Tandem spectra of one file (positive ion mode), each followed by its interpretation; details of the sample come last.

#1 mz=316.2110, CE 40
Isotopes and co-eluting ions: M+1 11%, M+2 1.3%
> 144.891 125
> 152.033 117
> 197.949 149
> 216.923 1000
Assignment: Tentative composition C16H30NO5+. Much of the strong signal is not assigned to this ion. Retention 178 s.

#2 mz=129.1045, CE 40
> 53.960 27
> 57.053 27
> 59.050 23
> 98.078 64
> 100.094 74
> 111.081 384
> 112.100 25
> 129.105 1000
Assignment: Unassigned. Retention 397 s.

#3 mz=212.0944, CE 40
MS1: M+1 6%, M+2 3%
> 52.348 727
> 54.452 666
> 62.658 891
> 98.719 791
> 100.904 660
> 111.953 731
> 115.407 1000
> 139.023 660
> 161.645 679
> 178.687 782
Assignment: Tentative composition C7H18NO4S+. This scan alone may not settle the call. Much of the strong signal is not assigned to this ion. Retention 411 s.

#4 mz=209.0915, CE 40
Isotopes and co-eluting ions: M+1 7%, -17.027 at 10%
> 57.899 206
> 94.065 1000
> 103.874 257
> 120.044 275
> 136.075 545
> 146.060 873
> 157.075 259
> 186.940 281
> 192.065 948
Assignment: Ion formula C10H13N2O3+; adduct and structure open. This scan alone may not settle the call. Retention 436 s.

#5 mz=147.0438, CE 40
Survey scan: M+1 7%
> 91.055 439 C7H7+
> 119.049 1000 C8H7O+
> 141.015 234
> 147.043 402 precursor
Assignment: Tentative composition C9H7O2+. (p = 0.72). Retention 561 s.

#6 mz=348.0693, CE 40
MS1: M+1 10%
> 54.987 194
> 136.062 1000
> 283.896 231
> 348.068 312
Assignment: Tentative composition C10H15N5O7P+. (p = 0.55). Retention 629 s.
Candidates for C10H14N5O7P [M+H]+, with the chance of each: 2'-Adenylic acid, Nc1ncnc2c1ncn2C1OC(CO)C(O)C1OP(=O)(O)O: 30% | none of these: 70%

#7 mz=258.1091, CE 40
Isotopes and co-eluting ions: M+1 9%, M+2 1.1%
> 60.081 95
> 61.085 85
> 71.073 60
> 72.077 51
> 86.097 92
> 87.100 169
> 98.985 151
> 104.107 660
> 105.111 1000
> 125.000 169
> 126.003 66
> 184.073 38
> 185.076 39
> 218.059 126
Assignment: Ion formula C8H21NO6P+; adduct and structure open. Much of the strong signal is not assigned to this ion. Retention 632 s.

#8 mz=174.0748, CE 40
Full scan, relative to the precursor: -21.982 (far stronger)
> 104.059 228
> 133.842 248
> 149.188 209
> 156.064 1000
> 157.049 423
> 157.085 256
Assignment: Precursor loses NH3 to 157.049, H2O to 156.064. Retention 663 s.

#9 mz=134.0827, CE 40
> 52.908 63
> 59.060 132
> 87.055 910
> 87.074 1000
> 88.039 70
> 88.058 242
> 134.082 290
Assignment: Unknown. The spectrum may be mixed. Retention 663 s.

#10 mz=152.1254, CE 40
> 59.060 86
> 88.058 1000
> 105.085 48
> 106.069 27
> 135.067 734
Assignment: Not annotated. Retention 676 s.

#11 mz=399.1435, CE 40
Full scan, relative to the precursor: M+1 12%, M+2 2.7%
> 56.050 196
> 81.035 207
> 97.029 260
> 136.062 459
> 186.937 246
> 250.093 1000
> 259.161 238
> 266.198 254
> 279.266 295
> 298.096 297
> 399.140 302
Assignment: Ion formula C15H23N6O5S+; adduct and structure open. Retention 721 s.

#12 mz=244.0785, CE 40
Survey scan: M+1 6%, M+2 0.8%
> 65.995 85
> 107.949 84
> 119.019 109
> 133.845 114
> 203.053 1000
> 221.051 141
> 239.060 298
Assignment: Candidate ion formulas, none certain: C14H14NOS+ (score 0.17, explains 32%). Retention 792 s.

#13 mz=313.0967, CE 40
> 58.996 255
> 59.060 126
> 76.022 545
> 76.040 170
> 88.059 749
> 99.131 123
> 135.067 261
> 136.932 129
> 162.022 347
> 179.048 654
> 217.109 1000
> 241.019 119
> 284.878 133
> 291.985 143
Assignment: No confident match or formula. The spectrum may be mixed. Retention 854 s.

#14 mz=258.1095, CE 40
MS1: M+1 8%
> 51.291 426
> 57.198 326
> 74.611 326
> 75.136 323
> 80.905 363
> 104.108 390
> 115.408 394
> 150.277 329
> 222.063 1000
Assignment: Tentative composition C8H21NO6P+. Much of the strong signal is not assigned to this ion. Retention 865 s.

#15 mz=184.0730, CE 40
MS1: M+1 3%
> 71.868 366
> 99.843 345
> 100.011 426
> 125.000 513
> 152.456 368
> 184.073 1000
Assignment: Ion formula C5H15NO4P+; adduct and structure open. This scan alone may not settle the call. Retention 946 s.

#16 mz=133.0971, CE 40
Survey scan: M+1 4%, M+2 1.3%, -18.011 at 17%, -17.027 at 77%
> 70.066 1000 C4H8N+
> 88.966 83
> 116.071 226 C5H10NO2+
> 123.850 84
Assignment: Ion C5H13N2O2+, likely [M+H]+ of C5H12N2O2; structure open. Class: Carboxylic acids and derivatives. (p = 0.77). Retention 1036 s.
Candidates for C5H12N2O2 [M+H]+, with the chance of each: Ornithine, NCCCC(N)C(=O)O: 27% | none of these: 73%

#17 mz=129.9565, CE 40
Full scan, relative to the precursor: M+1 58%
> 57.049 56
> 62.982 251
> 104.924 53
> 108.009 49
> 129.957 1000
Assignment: Reads as inorganic or metal-containing ion. (p = 0.65). Retention 1475 s.

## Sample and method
MS platform: Thermo Q Exactive Orbitrap
Preparation in this study: DMEM plus 10% FBS, with or without 0.2 mM hydrogen peroxide for 30 min, frozen, extracted with methanol plus amino acid internal standards, dried, reconstituted. ZIC-pHILIC column, Q Exactive Orbitrap.
Sample: run type: medium control; material: DMEM with 10% fetal bovine serum; group: VEH; chromatography: HILIC; SeQuant ZIC-pHILIC 5um polymer, 150x2.1mm
Data set: Identifying a tryptophan derivative in hydrogen peroxide-treated cell culture medium
Repository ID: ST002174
